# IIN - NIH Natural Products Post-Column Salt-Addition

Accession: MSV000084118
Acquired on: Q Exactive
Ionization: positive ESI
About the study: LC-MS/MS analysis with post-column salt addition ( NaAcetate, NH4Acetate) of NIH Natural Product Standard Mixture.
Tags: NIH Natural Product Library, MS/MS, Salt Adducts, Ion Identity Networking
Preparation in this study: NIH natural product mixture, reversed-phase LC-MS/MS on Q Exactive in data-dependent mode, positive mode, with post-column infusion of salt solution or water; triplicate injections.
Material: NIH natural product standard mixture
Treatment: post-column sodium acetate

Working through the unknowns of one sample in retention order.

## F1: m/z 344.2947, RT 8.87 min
79.0543 Th, 3 [C6H7+]; 81.0335 Th, 2 [C5H5O+]; 81.0700 Th, 4 [C6H9+]; 84.0807 Th, 4 [C5H10N+]; 86.0964 Th, 11 [C5H12N+]; 91.0541 Th, 2 [C7H7+]; 93.0698 Th, 3 [C7H9+]; 95.0853 Th, 5 [C7H11+]; 107.0855 Th, 2 [C8H11+]; 109.1010 Th, 4 [C8H13+]; 112.0755 Th, 19 [C6H10NO+]; 121.1012 Th, 3 [C9H13+]; 135.1168 Th, 2 [C10H15+]; 344.2945 Th, 100 [C23H38NO+ precursor]
Assignment: Likely the lipid FA 18:4 amide of piperidine (C23H37NO, [M+H]+).

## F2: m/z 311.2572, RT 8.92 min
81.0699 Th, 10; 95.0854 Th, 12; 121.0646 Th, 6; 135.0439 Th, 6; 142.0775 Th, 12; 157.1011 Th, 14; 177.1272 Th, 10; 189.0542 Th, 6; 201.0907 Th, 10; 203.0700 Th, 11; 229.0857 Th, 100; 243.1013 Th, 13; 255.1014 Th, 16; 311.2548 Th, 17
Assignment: Ion formula C19H35O3+; adduct and structure open. This scan alone may not settle the call. Much of the strong signal is not assigned to this ion.

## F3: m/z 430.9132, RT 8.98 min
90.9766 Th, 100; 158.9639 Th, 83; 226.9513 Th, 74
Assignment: Probably not a sample metabolite as such: salt cluster ion, C6H6O12Na7+.

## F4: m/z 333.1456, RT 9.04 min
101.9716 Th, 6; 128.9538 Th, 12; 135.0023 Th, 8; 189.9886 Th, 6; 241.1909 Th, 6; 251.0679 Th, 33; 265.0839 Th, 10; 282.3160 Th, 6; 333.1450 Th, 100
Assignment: Ion formula probably C20H22NaO3+. This scan alone may not settle the call.

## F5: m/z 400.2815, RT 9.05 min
106.0647 Th, 4; 160.0731 Th, 4; 201.1121 Th, 11 [C11H16NNaO+•]; 214.1198 Th, 6 [C12H17NNaO+]; 228.1353 Th, 3; 231.1347 Th, 3; 274.1771 Th, 3; 285.2059 Th, 5; 298.1777 Th, 6 [C17H25NNaO2+]; 314.2088 Th, 5 [C18H29NNaO2+ loss of C5H10O]; 326.2086 Th, 100 [C19H29NNaO2+ loss of C4H10O]; 340.2232 Th, 3; 382.2710 Th, 10 [C23H37NNaO2+ loss of H2O]; 400.2798 Th, 17 [C23H39NNaO3+ precursor]
Assignment: Tentatively the lipid FA 18:3;O2 amide of piperidine (C23H39NO3, [M+Na]+). Another ion of the same compound would help confirm this.

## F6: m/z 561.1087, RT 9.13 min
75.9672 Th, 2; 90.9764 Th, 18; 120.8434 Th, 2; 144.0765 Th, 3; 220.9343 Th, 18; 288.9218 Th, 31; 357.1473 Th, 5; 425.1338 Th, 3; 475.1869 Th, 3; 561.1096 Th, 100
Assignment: Likely inorganic or metal-containing ion.

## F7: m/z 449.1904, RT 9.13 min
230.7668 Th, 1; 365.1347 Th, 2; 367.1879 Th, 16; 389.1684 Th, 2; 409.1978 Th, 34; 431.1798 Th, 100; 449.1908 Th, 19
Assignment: Neutral losses: H2O to 431.1798. No formula scored well. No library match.

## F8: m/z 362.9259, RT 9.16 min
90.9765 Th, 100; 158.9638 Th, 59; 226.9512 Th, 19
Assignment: Likely inorganic or metal-containing ion.

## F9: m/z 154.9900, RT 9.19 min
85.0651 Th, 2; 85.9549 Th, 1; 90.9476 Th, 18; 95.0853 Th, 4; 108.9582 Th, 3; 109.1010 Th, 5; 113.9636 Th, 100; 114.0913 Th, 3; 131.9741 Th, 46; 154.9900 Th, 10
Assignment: Probably not a sample metabolite as such: iron adduct ion, FeC4H7N2O+.

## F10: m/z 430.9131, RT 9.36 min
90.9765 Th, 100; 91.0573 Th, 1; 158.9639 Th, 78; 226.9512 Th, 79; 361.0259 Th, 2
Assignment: Probably not a sample metabolite as such: salt cluster ion, C6H6O12Na7+.

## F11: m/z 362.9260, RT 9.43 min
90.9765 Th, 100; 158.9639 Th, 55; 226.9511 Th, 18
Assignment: Likely inorganic or metal-containing ion.

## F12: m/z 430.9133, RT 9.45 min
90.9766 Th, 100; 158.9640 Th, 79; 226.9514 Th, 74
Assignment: Probably not a sample metabolite as such: salt cluster ion, C6H6O12Na7+.

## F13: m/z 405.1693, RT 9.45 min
233.0804 Th, 5 [C13H13O4+]; 275.1278 Th, 15 [C16H19O4+]; 295.0605 Th, 3; 303.1014 Th, 6 [C20H15O3+]; 307.0959 Th, 1; 317.1380 Th, 19 [C18H21O5+ loss of C7H4]; 331.0962 Th, 36 [C21H15O4+ loss of C4H10O]; 334.0849 Th, 1; 337.1064 Th, 3; 349.1068 Th, 100 [C21H17O5+ loss of C4H8]; 349.1616 Th, 4; 405.1692 Th, 43 [C25H25O5+ precursor]
Assignment: [M+H]+ of C25H24O5; probably osajin, CC(C)=CCc1c2c(c3occ(-c4ccc(O)cc4)c(=O)c3c1O)C=CC(C)(C)O2 or a near isomer.
Ranked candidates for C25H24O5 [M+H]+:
  osajin, CC(C)=CCc1c2c(c3occ(-c4ccc(O)cc4)c(=O)c3c1O)C=CC(C)(C)O2, p=0.11
  Warangalone, CC(C)=CCc1c2c(c(O)c3c(=O)c(-c4ccc(O)cc4)coc13)C=CC(C)(C)O2, p=0.03
  Isoosajin, CC1(C)C=Cc2c(c3c(c4c(=O)c(-c5ccc(O)cc5)coc24)OC(C)(C)CC3)O1, p=0.03
  none of these, p=0.83

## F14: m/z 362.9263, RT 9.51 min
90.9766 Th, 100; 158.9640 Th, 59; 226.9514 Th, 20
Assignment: Likely inorganic or metal-containing ion.

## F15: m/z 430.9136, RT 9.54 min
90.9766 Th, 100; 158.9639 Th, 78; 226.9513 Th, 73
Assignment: Probably not a sample metabolite as such: salt cluster ion, C6H6O12Na7+.

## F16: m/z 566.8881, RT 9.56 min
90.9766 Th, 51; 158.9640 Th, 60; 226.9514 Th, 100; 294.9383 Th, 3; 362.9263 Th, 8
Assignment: Likely inorganic or metal-containing ion.

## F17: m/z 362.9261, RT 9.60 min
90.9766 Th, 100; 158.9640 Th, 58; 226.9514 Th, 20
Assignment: Likely inorganic or metal-containing ion.

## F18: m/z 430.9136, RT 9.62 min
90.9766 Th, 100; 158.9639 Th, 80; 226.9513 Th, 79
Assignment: Probably not a sample metabolite as such: salt cluster ion, C6H6O12Na7+.

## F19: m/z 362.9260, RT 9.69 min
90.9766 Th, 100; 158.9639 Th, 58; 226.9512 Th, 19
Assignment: Likely inorganic or metal-containing ion.

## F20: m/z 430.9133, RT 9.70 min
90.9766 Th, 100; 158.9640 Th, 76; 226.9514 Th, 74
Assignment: Probably not a sample metabolite as such: salt cluster ion, C6H6O12Na7+.

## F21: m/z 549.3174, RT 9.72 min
119.0854 Th, 18 [C9H11+]; 120.0890 Th, 8; 297.1091 Th, 10 [C16H18NaO4+]; 325.1407 Th, 4; 339.1199 Th, 5 [C18H20NaO5+]; 353.1727 Th, 4 [C20H26NaO4+]; 357.1309 Th, 100 [C18H22NaO6+]; 383.1463 Th, 4 [C20H24NaO6+]; 384.1542 Th, 4; 421.2342 Th, 6 [C25H34NaO4+]; 437.1929 Th, 7 [C24H30NaO6+]; 480.2470 Th, 7; 481.2551 Th, 44 [C27H38NaO6+ loss of C5H8]; 549.3182 Th, 95 [C32H46NaO6+ precursor]
Assignment: Tentatively C=C(C)C(CC=C(C)C)CC1(CC=C(C)C)C(=O)C2=C(OC(C)C(C)C2=O)C(C(CCC)CC(=O)O)=C1O or a related isomer (C32H46O6, [M+Na]+).
Ranked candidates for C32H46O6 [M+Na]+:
  C=C(C)C(CC=C(C)C)CC1(CC=C(C)C)C(=O)C2=C(OC(C)C(C)C2=O)C(C(CCC)CC(=O)O)=C1O, p=0.34
  C=C(C)CCC1(CC2CC(C(=C)C)C2(C)C)C(=O)C2=C(OC(C)C(C)C2=O)C(C(CCC)CC(=O)O)=C1O, p=0.30
  C=C(C)CCC(CC1(CC=C(C)C)C(=O)C(C(CCC)CC(=O)O)=C(O)C2=C1OC(C)C(C)C2=O)C(=C)C, p=0.08
  none of these, p=0.28

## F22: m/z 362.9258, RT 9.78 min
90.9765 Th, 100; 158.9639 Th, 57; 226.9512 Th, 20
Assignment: Likely inorganic or metal-containing ion.

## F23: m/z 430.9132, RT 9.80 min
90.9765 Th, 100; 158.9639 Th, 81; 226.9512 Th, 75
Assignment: Probably not a sample metabolite as such: salt cluster ion, C6H6O12Na7+.

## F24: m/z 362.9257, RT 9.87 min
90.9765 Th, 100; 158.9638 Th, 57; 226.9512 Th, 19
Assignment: Likely inorganic or metal-containing ion.

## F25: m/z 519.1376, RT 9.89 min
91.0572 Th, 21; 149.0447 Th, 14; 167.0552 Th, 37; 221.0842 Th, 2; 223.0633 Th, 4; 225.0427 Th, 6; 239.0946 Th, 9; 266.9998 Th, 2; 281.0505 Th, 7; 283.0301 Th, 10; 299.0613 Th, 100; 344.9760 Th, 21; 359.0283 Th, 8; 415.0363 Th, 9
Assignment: Likely siloxane background ion.

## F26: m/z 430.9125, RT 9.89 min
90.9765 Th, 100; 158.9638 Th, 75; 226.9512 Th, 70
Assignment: Probably not a sample metabolite as such: salt cluster ion, C6H6O12Na7+.

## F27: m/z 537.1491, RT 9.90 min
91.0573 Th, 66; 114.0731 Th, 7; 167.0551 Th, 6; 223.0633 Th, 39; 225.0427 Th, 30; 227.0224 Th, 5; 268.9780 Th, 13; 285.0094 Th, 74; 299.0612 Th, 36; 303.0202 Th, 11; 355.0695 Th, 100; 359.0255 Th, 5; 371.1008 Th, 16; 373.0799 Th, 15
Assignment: Likely siloxane background ion.

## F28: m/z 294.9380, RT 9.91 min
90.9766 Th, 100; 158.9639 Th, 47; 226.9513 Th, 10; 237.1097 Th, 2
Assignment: Likely inorganic or metal-containing ion.

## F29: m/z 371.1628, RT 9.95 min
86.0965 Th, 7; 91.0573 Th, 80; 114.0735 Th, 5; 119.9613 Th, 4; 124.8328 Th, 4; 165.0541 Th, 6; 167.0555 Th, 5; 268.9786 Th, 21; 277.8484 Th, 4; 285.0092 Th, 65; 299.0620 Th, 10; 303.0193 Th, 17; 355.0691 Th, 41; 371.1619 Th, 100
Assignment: Likely siloxane background ion.
